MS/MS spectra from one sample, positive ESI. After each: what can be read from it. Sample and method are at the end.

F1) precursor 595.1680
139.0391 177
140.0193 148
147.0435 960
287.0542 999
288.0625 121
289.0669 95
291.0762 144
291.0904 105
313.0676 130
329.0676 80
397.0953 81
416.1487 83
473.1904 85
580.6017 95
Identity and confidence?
Ion formula probably C27H31O15+. Estimated probability 0.52. RT = 4.0 min.
Peak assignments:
- 139.0391: C7H7O3+
- 147.0435: C9H7O2+
- 287.0542: C15H11O6+
- 291.0904: C8H19O11+
- 329.0676: C17H13O7+

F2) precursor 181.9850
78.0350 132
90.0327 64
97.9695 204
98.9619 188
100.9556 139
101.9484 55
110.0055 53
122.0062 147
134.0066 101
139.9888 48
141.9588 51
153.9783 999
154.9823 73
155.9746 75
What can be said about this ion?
Reads as inorganic or metal-containing ion. Estimated probability 0.80. RT = 5.0 min

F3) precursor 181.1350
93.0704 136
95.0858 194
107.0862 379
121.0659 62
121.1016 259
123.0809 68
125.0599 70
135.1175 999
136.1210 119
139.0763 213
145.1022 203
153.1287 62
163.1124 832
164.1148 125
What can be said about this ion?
Ion formula probably C10H17N2O+. Another ion of the same compound would help confirm this. RT = 5.2 min

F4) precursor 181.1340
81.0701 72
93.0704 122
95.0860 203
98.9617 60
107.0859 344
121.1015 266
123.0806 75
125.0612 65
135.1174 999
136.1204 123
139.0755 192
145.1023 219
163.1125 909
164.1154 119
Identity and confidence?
Ion formula probably C10H17N2O+. Another ion of the same compound would help confirm this. RT = 5.2 min

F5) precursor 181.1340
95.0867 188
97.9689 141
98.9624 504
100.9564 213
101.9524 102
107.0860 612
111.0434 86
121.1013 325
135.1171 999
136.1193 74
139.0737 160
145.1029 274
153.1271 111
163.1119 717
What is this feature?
Ion formula probably C10H17N2O+. Another ion of the same compound would help confirm this. RT = 5.2 min

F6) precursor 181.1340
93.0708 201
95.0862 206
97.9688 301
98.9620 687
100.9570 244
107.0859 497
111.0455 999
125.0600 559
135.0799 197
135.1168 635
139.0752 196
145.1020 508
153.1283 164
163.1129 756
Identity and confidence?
Ion formula probably C10H17N2O+. Another ion of the same compound would help confirm this. RT = 5.3 min

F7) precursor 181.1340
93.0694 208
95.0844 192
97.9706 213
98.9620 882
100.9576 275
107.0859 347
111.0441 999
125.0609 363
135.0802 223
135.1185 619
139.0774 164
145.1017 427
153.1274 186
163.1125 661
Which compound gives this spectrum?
Ion formula probably C10H17N2O+. Another ion of the same compound would help confirm this. Much of the strong signal is not assigned to this ion. RT = 5.3 min

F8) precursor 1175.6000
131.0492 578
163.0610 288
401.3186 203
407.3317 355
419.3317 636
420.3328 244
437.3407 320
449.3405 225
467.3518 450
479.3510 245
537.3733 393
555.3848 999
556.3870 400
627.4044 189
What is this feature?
Likely formula C61H90O22 ([M+H]+, ion C61H91O22+). Likely class: Prenol lipids. Estimated probability 0.85. RT = 6.0 min.
Peak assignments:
- 131.0492: C9H7O+
- 163.0610: C6H11O5+
- 401.3186: C30H41+
- 407.3317: C29H43O+
- 419.3317: C30H43O+
- 437.3407: C30H45O2+
- 449.3405: C31H45O2+
- 467.3518: C31H47O3+
- 479.3510: C32H47O3+

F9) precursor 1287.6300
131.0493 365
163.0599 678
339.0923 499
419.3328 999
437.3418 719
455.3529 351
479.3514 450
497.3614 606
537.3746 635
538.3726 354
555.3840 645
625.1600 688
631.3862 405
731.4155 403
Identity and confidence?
Ion formula probably C63H99O27+. This scan alone may not settle the call. RT = 6.0 min

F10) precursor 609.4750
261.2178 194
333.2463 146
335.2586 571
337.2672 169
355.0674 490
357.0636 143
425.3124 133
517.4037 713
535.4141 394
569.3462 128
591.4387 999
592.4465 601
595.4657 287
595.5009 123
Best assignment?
Reads as siloxane background ion. This scan alone may not settle the call. Estimated probability 0.93. RT = 7.9 min

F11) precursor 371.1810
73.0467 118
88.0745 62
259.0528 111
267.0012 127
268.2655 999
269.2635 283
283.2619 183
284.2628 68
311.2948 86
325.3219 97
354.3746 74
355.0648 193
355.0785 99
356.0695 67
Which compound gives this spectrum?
Reads as siloxane background ion. This scan alone may not settle the call. Estimated probability 0.93. RT = 8.5 min

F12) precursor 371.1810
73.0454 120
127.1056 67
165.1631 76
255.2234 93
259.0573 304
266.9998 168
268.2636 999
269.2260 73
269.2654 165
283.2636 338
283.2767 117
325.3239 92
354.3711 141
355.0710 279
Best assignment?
Reads as siloxane background ion. This scan alone may not settle the call. Estimated probability 0.93. RT = 8.6 min

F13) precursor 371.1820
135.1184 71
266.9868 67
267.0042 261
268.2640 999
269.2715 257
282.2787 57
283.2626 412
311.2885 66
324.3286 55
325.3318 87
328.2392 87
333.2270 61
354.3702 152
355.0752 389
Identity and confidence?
Reads as siloxane background ion. This scan alone may not settle the call. Estimated probability 0.93. RT = 8.6 min

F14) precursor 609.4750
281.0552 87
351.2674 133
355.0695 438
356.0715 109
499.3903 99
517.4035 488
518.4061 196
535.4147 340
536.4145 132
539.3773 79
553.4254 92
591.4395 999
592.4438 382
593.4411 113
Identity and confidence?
Reads as siloxane background ion. This scan alone may not settle the call. Estimated probability 0.93. RT = 8.7 min

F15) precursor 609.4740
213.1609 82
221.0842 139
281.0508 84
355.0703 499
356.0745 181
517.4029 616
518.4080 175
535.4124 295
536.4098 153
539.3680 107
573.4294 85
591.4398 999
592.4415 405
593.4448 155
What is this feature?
Reads as siloxane background ion. This scan alone may not settle the call. Estimated probability 0.93. RT = 8.7 min

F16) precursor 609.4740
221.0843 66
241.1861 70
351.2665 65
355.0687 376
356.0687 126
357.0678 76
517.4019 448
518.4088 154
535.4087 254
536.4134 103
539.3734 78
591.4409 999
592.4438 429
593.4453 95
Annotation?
Reads as siloxane background ion. This scan alone may not settle the call. Estimated probability 0.93. RT = 8.7 min

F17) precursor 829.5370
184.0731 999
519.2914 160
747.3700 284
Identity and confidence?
Reads as siloxane background ion. This scan alone may not settle the call. Estimated probability 0.92. RT = 9.5 min

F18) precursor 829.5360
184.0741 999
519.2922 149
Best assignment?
Reads as siloxane background ion. This scan alone may not settle the call. Estimated probability 0.93. RT = 9.5 min

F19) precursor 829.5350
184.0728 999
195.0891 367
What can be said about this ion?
Reads as siloxane background ion. This scan alone may not settle the call. Estimated probability 0.93. RT = 9.6 min

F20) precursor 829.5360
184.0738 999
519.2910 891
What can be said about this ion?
Reads as siloxane background ion. This scan alone may not settle the call. Estimated probability 0.93. RT = 9.6 min

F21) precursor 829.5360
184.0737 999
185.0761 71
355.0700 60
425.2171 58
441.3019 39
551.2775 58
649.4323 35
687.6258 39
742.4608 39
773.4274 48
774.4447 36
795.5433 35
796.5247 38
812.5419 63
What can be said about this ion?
Reads as siloxane background ion. This scan alone may not settle the call. Estimated probability 0.92. RT = 9.7 min

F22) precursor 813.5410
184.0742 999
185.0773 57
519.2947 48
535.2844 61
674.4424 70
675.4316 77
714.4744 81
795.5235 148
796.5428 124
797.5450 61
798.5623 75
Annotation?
Reads as siloxane background ion. This scan alone may not settle the call. Estimated probability 0.93. RT = 10.0 min

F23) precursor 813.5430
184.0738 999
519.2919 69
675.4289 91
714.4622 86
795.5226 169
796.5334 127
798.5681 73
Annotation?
Reads as siloxane background ion. This scan alone may not settle the call. Estimated probability 0.91. RT = 10.0 min

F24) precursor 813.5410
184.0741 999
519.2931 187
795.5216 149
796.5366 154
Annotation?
Reads as siloxane background ion. This scan alone may not settle the call. Estimated probability 0.93. RT = 10.0 min

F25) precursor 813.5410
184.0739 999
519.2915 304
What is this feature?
Reads as siloxane background ion. This scan alone may not settle the call. Estimated probability 0.93. RT = 10.0 min

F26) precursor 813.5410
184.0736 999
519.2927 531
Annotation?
Reads as siloxane background ion. This scan alone may not settle the call. Estimated probability 0.93. RT = 10.1 min

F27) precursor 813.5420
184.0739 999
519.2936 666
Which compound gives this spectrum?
Reads as siloxane background ion. This scan alone may not settle the call. Estimated probability 0.93. RT = 10.1 min

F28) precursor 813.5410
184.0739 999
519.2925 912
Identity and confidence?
Reads as siloxane background ion. This scan alone may not settle the call. Estimated probability 0.93. RT = 10.1 min

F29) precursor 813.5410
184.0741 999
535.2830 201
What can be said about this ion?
Reads as siloxane background ion. This scan alone may not settle the call. Estimated probability 0.93. RT = 10.2 min

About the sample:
Species: Camellia sinensis
Material: green tea
Study: Interlaboratory Comparison of Untargeted Mass Spectrometry Data Uncovers Underlying Causes for Variability
